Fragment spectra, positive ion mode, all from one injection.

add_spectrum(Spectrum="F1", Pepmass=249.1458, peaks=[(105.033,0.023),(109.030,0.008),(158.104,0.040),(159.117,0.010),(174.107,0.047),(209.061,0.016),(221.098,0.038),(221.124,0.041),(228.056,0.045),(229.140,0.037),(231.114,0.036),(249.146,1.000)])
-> Best ion formula, uncertain: C15H21O3+. A better scan would help confirm this. tR 3.4 min.

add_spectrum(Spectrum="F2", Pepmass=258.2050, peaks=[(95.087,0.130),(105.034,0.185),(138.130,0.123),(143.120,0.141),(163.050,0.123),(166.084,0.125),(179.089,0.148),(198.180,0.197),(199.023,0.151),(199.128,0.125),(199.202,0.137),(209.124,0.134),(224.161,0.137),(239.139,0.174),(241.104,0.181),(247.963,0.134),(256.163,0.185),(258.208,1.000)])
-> Best ion formula, uncertain: C14H28NO3+. A better scan would help confirm this. tR 3.6 min.

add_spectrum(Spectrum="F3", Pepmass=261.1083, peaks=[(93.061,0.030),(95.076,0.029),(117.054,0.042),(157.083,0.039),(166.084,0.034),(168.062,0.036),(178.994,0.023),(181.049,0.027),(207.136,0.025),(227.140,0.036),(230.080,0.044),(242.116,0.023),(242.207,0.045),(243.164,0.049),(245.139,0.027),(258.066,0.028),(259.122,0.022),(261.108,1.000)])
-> Best ion formula, uncertain: C13H18NaO4+. This ion alone may not settle the call. tR 3.4 min.

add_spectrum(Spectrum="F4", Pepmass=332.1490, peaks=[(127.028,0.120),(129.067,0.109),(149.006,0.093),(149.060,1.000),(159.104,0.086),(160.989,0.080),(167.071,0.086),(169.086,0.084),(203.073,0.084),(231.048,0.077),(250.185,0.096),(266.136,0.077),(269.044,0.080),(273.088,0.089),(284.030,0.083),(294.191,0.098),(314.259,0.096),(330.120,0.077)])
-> Ion formula C18H22NO5+; adduct and structure open. A better scan would help confirm this. Confidence 0.96. tR 3.6 min.
Assigned peaks: 266.136: C14H20NO4+ (C4H2O lost); 169.086: C9H13O3+ (C9H9NO2 lost); 167.071: C9H11O3+ (C9H11NO2 lost); 149.060: C9H9O2+ (C9H13NO3 lost)
Possible structures for C18H18O5 [M+NH4]+ (probability): Diethylene glycol dibenzoate, O=C(OCCOCCOC(=O)c1ccccc1)c1ccccc1, p=30%; none of these, p=70%

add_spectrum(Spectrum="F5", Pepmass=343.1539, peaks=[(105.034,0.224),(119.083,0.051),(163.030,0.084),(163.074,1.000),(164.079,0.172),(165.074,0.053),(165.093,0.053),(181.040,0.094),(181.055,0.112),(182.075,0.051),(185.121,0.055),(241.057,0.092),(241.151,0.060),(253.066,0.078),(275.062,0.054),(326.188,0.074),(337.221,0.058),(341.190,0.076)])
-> [M+H]+ of C20H22O5; probably Di(propylene glycol) dibenzoate, CC(COCC(C)OC(=O)c1ccccc1)OC(=O)c1ccccc1 or a near isomer. Confidence 0.74. tR 3.5 min.
Assigned peaks: 165.093: C10H13O2+ (C10H10O3 lost); 163.074: C10H11O2+ (C10H12O3 lost); 105.034: C7H5O+
Possible structures for C20H22O5 [M+H]+ (probability): Di(propylene glycol) dibenzoate, CC(COCC(C)OC(=O)c1ccccc1)OC(=O)c1ccccc1, p=43%; 2-(2-benzoyloxypropoxy)propyl benzoate, CC(COC(=O)c1ccccc1)OCC(C)OC(=O)c1ccccc1, p=6%; none of these, p=51%

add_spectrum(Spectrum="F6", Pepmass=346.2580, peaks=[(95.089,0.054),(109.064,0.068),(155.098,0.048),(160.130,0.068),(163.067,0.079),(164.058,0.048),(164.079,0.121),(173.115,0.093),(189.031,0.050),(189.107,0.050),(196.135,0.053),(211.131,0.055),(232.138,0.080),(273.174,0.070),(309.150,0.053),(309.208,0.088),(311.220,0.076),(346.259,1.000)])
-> Best ion formula, uncertain: C18H36NO5+. A better scan would help confirm this. tR 3.6 min.

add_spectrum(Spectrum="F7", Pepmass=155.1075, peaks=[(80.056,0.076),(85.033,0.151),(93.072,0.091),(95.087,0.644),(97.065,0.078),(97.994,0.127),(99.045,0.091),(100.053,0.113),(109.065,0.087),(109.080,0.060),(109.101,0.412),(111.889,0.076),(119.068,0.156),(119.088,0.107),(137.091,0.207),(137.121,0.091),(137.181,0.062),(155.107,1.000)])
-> Ion C9H15O2+, likely [M+H]+ of C9H14O2; structure open. Confidence 0.84. tR 3.6 min.
Assigned peaks: 155.107: C9H15O2+ precursor; 109.101: C8H13+ (CH2O2 lost); 109.065: C7H9O+ (C2H6O lost); 99.045: C5H7O2+ (C4H8 lost); 97.065: C6H9O+ (C3H6O lost); 95.087: C7H11+ (C2H4O2 lost)
Possible structures for C9H14O2 [M+H]+ (probability): Godecke, O=C1CC2(CCCCC2)CO1, p=43%; Octahydrocoumarin, trans-(-)-, O=C1CCC2CCCCC2O1, p=6%; 5-hydroxy-1-methylbicyclo[3.2.1]octan-6-one, CC12CCCC(O)(C1)C(=O)C2, p=5%; none of these, p=46%

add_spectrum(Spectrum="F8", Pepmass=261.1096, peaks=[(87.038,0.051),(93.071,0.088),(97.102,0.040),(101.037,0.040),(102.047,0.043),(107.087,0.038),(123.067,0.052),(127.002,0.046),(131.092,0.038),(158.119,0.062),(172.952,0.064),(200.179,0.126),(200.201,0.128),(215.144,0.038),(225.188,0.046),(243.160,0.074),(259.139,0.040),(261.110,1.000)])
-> Ion formula C13H18NaO4+; adduct and structure open. This ion alone may not settle the call. tR 3.4 min.

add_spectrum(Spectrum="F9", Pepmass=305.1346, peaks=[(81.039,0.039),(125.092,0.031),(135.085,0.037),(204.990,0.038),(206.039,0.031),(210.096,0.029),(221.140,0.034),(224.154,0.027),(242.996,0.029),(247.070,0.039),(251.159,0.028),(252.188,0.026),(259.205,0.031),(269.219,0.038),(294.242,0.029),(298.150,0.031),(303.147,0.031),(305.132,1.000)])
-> Best ion formula, uncertain: C15H22NaO5+. This ion alone may not settle the call. tR 3.4 min.

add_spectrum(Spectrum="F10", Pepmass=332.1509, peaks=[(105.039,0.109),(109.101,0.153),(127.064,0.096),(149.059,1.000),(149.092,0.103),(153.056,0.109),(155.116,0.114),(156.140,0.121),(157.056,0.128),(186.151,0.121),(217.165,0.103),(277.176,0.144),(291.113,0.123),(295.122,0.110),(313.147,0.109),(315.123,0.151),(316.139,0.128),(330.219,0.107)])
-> Ion formula C18H22NO5+; adduct and structure open. A better scan would help confirm this. Confidence 0.94. tR 3.7 min.
Assigned peaks: 315.123: C18H19O5+ (NH3 lost); 153.056: C8H9O3+ (C10H13NO2 lost); 149.059: C9H9O2+ (C9H13NO3 lost); 109.101: C8H13+
Possible structures for C18H18O5 [M+NH4]+ (probability): Diethylene glycol dibenzoate, O=C(OCCOCCOC(=O)c1ccccc1)c1ccccc1, p=30%; none of these, p=70%

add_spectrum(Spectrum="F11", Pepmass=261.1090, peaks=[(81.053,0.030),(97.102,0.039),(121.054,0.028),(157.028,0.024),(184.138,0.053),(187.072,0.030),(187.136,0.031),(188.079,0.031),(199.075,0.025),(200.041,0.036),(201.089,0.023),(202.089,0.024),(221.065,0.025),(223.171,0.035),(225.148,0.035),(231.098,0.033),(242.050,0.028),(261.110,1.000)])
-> Best ion formula, uncertain: C13H18NaO4+. This ion alone may not settle the call. tR 3.5 min.

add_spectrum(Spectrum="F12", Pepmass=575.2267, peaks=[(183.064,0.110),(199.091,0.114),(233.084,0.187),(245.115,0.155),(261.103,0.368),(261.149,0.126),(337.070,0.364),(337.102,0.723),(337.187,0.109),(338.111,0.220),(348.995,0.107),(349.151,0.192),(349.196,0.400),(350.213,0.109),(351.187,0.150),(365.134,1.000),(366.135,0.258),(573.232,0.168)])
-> Ion C31H36NaO9+, likely [M+Na]+ of C31H36O9; structure open. A better scan would help confirm this. Confidence 0.73. tR 3.7 min.
Assigned peaks: 365.134: C20H22NaO5+; 337.187: C15H29O8+; 337.102: C18H18NaO5+; 261.149: C16H21O3+

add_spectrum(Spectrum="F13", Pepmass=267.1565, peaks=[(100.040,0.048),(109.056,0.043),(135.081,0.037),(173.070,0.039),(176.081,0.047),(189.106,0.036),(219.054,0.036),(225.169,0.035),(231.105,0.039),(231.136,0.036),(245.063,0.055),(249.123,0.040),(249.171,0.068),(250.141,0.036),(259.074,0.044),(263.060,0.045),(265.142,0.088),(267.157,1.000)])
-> Best ion formula, uncertain: C15H23O4+. A better scan would help confirm this. tR 3.5 min.

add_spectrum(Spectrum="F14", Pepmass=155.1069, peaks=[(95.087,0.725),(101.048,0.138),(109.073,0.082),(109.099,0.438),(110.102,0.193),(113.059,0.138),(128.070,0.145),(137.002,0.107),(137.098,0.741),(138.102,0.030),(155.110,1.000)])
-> Neutral losses: H2O to 137.098, C3H6 to 113.059, C2H4O2 to 95.087. By mass alone: 137.098 C9H13O+, 95.087 C7H11+. No confident formula. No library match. tR 3.6 min.

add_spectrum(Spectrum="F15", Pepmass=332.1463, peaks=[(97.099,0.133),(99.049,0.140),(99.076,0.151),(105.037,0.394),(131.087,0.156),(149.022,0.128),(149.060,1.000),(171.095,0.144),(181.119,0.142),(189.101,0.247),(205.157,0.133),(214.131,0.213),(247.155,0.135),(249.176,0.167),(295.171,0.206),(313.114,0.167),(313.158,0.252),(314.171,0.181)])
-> Ion formula C18H22NO5+; adduct and structure open. A better scan would help confirm this. Some main peaks are unassigned, so the spectrum may be mixed. tR 3.6 min.

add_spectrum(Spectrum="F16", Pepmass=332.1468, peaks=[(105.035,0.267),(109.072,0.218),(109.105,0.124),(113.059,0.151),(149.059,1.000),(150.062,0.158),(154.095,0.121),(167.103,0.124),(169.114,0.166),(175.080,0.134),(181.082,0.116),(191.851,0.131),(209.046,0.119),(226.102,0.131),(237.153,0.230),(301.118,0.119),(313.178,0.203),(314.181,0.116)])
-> Ion formula C18H22NO5+; adduct and structure open. A better scan would help confirm this. Confidence 0.91. tR 3.7 min.
Assigned peaks: 209.046: C10H9O5+ (C8H13N lost); 149.059: C9H9O2+ (C9H13NO3 lost); 113.059: C6H9O2+; 105.035: C7H5O+

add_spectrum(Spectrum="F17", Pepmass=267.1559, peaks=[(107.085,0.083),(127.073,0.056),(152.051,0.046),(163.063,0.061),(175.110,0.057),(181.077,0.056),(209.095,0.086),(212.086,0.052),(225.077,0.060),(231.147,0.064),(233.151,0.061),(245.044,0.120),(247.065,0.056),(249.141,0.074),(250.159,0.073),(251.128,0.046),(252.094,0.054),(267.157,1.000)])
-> Best ion formula, uncertain: C15H23O4+. A better scan would help confirm this. tR 3.5 min.

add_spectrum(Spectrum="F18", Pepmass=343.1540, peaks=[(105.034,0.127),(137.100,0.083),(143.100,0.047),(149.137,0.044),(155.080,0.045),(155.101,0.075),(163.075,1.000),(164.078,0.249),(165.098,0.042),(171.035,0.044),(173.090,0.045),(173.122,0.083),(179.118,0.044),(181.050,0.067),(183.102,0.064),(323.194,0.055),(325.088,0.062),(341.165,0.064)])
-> [M+H]+ of C20H22O5, probably Di(propylene glycol) dibenzoate, CC(COCC(C)OC(=O)c1ccccc1)OC(=O)c1ccccc1. Confidence 0.80. tR 3.6 min.
Assigned peaks: 183.102: C10H15O3+ (C10H8O2 lost); 181.050: C9H9O4+ (C11H14O lost); 163.075: C10H11O2+ (C10H12O3 lost); 105.034: C7H5O+ benzoyl
Possible structures for C20H22O5 [M+H]+ (probability): Di(propylene glycol) dibenzoate, CC(COCC(C)OC(=O)c1ccccc1)OC(=O)c1ccccc1, p=80%; 2-(2-benzoyloxypropoxy)propyl benzoate, CC(COC(=O)c1ccccc1)OCC(C)OC(=O)c1ccccc1, p=3%; none of these, p=17%

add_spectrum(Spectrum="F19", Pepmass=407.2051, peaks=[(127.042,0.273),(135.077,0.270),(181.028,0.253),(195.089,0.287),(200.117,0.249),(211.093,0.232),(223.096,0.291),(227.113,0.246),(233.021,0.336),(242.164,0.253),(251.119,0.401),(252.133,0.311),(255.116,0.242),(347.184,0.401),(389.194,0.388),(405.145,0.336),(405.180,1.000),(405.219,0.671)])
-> Neutral losses: H2O to 389.194, C2H4O2 to 347.184. No confident formula. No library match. tR 3.7 min.

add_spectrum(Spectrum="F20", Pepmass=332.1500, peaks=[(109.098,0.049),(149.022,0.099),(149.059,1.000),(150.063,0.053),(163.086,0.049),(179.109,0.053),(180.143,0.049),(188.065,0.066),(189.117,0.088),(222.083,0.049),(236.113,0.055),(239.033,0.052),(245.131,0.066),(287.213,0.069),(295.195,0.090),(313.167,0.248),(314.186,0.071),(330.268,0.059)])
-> Ion formula C18H22NO5+; adduct and structure open. A better scan would help confirm this. Confidence 0.92. tR 3.6 min.
Assigned peaks: 179.109: C11H15O2+ (C7H7NO3 lost); 149.059: C9H9O2+ (C9H13NO3 lost)

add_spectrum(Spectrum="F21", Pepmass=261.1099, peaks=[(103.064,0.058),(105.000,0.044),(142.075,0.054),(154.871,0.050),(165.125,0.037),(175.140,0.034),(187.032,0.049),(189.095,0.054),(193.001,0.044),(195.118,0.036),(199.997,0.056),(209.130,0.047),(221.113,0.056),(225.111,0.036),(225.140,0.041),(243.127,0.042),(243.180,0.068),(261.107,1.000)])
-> Best ion formula, uncertain: C13H18NaO4+. This ion alone may not settle the call. tR 3.5 min.

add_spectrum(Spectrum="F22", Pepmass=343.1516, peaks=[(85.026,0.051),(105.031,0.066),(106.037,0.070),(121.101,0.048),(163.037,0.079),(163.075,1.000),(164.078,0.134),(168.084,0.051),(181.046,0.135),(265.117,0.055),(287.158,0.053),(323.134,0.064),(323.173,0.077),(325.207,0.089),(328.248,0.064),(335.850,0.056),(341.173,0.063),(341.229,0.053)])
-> [M+H]+ of C20H22O5, probably Di(propylene glycol) dibenzoate, CC(COCC(C)OC(=O)c1ccccc1)OC(=O)c1ccccc1. Confidence 0.83. tR 3.5 min.
Assigned peaks: 163.075: C10H11O2+ (C10H12O3 lost); 121.101: C9H13+
Possible structures for C20H22O5 [M+H]+ (probability): Di(propylene glycol) dibenzoate, CC(COCC(C)OC(=O)c1ccccc1)OC(=O)c1ccccc1, p=83%; none of these, p=17%

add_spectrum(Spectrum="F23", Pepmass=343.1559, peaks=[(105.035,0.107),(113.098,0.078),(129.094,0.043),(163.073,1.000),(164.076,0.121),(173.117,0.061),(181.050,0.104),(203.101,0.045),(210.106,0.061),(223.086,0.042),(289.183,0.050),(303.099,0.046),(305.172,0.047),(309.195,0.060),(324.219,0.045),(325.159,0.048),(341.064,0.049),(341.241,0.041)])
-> Best ion formula, uncertain: C20H23O5+. Some main peaks are unassigned, so the spectrum may be mixed. tR 3.6 min.

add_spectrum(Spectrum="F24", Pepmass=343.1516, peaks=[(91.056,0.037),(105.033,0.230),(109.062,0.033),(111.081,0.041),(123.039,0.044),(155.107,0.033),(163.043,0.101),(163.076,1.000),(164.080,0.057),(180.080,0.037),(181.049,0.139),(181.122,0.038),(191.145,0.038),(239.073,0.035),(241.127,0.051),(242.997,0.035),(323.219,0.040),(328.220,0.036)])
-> Tentatively Di(propylene glycol) dibenzoate, CC(COCC(C)OC(=O)c1ccccc1)OC(=O)c1ccccc1 (C20H22O5, [M+H]+). Confidence 0.54. tR 3.5 min.
Assigned peaks: 181.049: C9H9O4+ (C11H14O lost); 163.076: C10H11O2+ (C10H12O3 lost); 111.081: C7H11O+; 105.033: C7H5O+
Possible structures for C20H22O5 [M+H]+ (probability): Di(propylene glycol) dibenzoate, CC(COCC(C)OC(=O)c1ccccc1)OC(=O)c1ccccc1, p=54%; 2-(2-benzoyloxypropoxy)propyl benzoate, CC(COC(=O)c1ccccc1)OCC(C)OC(=O)c1ccccc1, p=8%; 3-(3-benzoyloxypropoxy)propyl benzoate, O=C(OCCCOCCCOC(=O)c1ccccc1)c1ccccc1, p=6%; none of these, p=32%

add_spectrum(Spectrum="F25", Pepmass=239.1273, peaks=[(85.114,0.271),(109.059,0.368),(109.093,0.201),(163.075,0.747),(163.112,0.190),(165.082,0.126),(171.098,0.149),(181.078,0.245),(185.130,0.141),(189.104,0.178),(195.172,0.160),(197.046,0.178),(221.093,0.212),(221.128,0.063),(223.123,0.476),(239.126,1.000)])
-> Best ion formula, uncertain: C13H19O4+. A better scan would help confirm this. tR 3.5 min.

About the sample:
Source: Homo sapiens
Instrument: maXis
Run details: clinical group: deceased; method: reverse phase C18, positive ESI, maXis II; extract: 80% methanol; material: skin swab; treatment: decomposition of donor body outdoors
Project: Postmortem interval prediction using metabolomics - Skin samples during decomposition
